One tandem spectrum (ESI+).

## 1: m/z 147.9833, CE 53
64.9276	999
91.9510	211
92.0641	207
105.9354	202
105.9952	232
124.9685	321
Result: Reads as inorganic or metal-containing ion. Estimated probability 0.65. Retention 22 s.

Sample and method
Source: Rattus norvegicus
MS platform: Thermo Q Exactive Orbitrap
Material: serum
Treatment: vehicle (saline)
Health: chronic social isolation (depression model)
Time: 3 weeks treatment
Run details: group: Chronic social isolation; chromatography: HILIC; SeQuant ZIC-HILIC (150 x 2.1mm,5um)
Title: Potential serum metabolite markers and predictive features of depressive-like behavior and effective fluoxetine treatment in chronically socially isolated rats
